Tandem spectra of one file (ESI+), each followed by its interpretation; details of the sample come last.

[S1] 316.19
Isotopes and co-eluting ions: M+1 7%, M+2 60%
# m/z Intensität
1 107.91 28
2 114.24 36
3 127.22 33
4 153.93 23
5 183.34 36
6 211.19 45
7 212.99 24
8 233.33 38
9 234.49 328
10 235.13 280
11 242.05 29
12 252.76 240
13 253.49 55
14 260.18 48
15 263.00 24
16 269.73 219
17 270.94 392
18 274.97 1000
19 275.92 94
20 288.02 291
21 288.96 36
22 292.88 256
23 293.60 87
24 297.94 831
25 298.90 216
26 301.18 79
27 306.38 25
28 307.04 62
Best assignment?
Tentative composition C14H26N3O5+. The call may need more than this one scan. It comes off at 5.3 min. Energy setting: 35.

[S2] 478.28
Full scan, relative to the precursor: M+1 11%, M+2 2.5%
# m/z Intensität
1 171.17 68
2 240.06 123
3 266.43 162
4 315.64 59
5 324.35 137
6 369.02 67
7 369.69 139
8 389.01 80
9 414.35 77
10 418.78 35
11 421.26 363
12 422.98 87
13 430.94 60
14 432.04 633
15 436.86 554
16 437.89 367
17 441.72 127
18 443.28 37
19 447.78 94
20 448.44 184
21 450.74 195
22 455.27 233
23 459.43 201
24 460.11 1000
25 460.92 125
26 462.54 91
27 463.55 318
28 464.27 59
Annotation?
Tentative composition C26H40NO7+. The call may need more than this one scan. It comes off at 6.6 min. Energy setting: 35.

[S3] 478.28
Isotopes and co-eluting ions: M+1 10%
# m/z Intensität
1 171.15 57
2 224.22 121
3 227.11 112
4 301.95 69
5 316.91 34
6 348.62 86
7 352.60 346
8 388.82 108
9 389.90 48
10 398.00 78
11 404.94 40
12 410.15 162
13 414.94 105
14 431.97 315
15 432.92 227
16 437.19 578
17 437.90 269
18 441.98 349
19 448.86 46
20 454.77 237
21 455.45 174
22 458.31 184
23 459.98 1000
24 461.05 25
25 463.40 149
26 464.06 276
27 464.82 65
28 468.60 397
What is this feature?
Tentative composition C26H40NO7+. The call may need more than this one scan. It comes off at 9.7 min. Energy setting: 35.

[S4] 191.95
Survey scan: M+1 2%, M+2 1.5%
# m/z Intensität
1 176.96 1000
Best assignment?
Likely inorganic or metal-containing ion. This scan alone may not settle the call. (p = 0.78). It comes off at 11.0 min. Energy setting: 35.

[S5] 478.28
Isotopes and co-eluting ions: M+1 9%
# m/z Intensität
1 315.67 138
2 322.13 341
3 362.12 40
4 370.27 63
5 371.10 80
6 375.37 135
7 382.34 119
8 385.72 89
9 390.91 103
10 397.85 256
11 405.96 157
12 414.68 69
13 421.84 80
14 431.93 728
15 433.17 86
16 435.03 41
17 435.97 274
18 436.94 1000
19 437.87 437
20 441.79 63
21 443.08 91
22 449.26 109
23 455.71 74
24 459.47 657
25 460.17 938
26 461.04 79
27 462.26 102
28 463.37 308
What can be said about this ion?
Tentative composition C26H40NO7+. The call may need more than this one scan. It comes off at 11.2 min. Energy setting: 35.

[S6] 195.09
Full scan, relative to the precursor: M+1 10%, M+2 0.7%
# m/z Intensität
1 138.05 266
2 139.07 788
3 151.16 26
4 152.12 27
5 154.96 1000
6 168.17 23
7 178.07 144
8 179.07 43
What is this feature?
Tentative composition C8H11N4O2+. The call may need more than this one scan. It comes off at 14.4 min. Energy setting: 35.

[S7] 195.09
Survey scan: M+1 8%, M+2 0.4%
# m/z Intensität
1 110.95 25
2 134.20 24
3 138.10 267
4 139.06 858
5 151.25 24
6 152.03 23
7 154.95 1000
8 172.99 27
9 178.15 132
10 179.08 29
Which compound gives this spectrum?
Tentative composition C8H11N4O2+. The call may need more than this one scan. It comes off at 16.5 min. Energy setting: 35.

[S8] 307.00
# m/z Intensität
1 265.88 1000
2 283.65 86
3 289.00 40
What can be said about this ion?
Likely inorganic or metal-containing ion. This scan alone may not settle the call. (p = 0.78). It comes off at 17.2 min. Energy setting: 35.

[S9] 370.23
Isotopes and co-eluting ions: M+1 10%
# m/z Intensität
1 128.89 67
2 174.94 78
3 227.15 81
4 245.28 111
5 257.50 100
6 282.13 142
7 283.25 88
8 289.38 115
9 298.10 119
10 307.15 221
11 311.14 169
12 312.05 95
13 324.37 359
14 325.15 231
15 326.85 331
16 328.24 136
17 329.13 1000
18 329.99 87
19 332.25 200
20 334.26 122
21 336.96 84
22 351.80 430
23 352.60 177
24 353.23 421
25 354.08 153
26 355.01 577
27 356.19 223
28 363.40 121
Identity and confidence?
Tentative composition C16H36NO6S+. The call may need more than this one scan. It comes off at 17.2 min. Energy setting: 35.

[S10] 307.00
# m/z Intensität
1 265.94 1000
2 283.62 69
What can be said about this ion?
Likely inorganic or metal-containing ion. This scan alone may not settle the call. (p = 0.78). It comes off at 17.5 min. Energy setting: 35.

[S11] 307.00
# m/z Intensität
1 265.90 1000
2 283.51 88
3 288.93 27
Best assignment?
Likely inorganic or metal-containing ion. This scan alone may not settle the call. (p = 0.78). It comes off at 18.1 min. Energy setting: 35.

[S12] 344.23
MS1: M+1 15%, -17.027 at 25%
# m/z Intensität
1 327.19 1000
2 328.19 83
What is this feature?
Tentative composition C14H34NO8+. The call may need more than this one scan. It comes off at 18.4 min. Energy setting: 35.

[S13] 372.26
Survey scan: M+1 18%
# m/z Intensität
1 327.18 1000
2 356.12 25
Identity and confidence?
Tentative composition C16H38NO8+. The call may need more than this one scan. It comes off at 18.4 min. Energy setting: 35.

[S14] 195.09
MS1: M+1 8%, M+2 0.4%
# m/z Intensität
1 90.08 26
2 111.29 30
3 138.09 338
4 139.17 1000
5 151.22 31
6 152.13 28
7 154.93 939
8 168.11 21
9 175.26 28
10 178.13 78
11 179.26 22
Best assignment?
Tentative composition C8H11N4O2+. The call may need more than this one scan. It comes off at 20.5 min. Energy setting: 35.

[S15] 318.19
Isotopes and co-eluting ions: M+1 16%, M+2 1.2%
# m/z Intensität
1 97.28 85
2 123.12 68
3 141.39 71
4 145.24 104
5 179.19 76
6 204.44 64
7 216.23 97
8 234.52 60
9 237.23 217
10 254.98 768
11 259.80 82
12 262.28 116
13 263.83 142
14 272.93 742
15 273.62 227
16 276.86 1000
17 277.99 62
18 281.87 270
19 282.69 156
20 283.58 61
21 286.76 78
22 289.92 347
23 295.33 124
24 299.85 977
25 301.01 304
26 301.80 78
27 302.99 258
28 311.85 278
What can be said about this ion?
Tentative composition C15H28NO6+. The call may need more than this one scan. It comes off at 22.2 min. Energy setting: 35.

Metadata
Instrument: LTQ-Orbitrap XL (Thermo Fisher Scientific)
Run details: blank or medium control
Dataset: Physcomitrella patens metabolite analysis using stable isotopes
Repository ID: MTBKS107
